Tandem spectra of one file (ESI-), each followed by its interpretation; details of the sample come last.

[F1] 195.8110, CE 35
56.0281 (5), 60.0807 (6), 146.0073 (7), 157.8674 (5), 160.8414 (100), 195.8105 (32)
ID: Reads as inorganic or metal-containing ion. (p = 0.65). Elutes at 3.4 min.

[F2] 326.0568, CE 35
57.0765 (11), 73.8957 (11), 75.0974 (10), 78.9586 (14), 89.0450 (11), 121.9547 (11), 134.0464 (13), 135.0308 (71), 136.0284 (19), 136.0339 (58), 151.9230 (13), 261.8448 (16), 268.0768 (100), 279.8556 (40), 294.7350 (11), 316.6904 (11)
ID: Reads as inorganic or metal-containing ion. This scan alone may not settle the call. (p = 0.78). Elutes at 4.0 min.

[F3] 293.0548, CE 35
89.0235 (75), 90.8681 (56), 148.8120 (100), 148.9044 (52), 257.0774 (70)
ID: Best ion formula, uncertain: C10H14ClN2O6-. This scan alone may not settle the call. Much of the strong signal is not assigned to this ion. Elutes at 4.3 min.

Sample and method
Organism: Homo sapiens
Instrument: Thermo Fusion Tribrid Orbitrap
Sample metadata: material: colon biopsy; clinical group: ulcerative colitis; treatment: after FMT-AID; sample source: Biopsy; factor: Post-FMT
Dataset: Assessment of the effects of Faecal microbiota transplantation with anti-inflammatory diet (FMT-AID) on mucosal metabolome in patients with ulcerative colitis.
